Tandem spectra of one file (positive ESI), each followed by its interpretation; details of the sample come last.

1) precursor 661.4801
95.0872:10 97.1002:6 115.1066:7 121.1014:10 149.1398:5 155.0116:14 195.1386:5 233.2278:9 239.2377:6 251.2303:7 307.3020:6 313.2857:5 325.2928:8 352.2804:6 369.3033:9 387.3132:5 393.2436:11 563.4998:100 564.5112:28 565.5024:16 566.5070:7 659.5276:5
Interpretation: Likely the lipid PA 33:1 (C36H69O8P, [M+H]+). Eluted at 9.0 min.
Peak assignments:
m/z 563.4998 C36H67O4+ (loss of H3PO4)
m/z 387.3132 C22H43O5+
m/z 239.2377 C16H31O+
m/z 233.2278 C17H29+
m/z 195.1386 C12H19O2+
m/z 121.1014 C9H13+
m/z 97.1002 C7H13+

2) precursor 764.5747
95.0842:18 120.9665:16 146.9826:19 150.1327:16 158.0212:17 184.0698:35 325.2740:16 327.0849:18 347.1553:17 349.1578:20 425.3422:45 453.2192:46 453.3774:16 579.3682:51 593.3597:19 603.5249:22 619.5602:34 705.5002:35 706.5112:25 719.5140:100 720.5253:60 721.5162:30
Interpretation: Precursor loses C2H7N to 719.5140, C3H9N to 705.5002. Eluted at 9.0 min.

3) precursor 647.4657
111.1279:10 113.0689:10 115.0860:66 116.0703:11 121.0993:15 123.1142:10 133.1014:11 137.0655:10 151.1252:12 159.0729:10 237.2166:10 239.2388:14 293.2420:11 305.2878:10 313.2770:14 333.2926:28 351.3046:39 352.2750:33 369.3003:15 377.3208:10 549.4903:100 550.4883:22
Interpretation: Ion C35H68O8P+, likely [M+H]+ of C35H67O8P; structure open. Eluted at 9.1 min.
Peak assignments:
m/z 549.4903 C35H65O4+ (loss of H3PO4)
m/z 377.3208 C21H46O3P+
m/z 369.3003 C22H41O4+
m/z 239.2388 C16H31O+
m/z 133.1014 C10H13+

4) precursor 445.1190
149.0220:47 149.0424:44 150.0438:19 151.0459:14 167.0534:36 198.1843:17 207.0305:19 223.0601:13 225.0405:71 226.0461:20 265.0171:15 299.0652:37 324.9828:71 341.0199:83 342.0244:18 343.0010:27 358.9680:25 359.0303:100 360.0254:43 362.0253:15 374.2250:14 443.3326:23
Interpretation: Reads as siloxane background ion. A better scan would help confirm this. Eluted at 9.2 min.

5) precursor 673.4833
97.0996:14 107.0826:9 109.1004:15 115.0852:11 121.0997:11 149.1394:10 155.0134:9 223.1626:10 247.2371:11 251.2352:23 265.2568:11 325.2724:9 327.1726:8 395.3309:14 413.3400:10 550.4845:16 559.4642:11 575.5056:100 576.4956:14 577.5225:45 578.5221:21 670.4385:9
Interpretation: A weak lead: PA 34:2, C37H69O8P, [M+H]+. Eluted at 9.2 min.
Peak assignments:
m/z 577.5225 C37H69O4+ (loss of HO4P)
m/z 575.5056 C37H67O4+ (loss of H3PO4)
m/z 395.3309 C21H48O4P+
m/z 325.2724 C20H37O3+
m/z 251.2352 C17H31O+
m/z 109.1004 C8H13+

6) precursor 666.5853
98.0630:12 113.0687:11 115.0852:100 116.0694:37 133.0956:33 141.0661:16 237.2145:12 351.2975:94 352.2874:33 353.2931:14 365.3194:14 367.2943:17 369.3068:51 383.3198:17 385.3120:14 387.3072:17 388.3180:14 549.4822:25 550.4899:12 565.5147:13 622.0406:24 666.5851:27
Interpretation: Small ions: 116.0694 C5H10NO2+, 115.0852 C5H11N2O+. Eluted at 9.2 min.

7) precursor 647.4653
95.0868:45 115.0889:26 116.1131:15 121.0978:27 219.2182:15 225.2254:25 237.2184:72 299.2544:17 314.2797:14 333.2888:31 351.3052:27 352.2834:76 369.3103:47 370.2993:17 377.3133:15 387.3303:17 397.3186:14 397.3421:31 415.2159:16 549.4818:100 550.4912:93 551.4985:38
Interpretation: Best ion formula, uncertain: C35H68O8P+. A better scan would help confirm this. Eluted at 9.2 min.

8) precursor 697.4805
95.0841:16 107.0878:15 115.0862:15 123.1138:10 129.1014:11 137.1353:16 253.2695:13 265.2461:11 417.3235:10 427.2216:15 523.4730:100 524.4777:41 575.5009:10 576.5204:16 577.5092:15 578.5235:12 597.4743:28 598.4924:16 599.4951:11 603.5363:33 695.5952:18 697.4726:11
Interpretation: Small ions: 115.0862 C5H11N2O+. Eluted at 9.3 min.

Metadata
Mass spectrometer: maXis
Method: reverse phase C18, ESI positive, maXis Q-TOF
Run type: blank
Project: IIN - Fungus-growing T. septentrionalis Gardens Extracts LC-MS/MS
Keywords: Trachymyrmex septentrionalis, Fungus-growing ants
Repository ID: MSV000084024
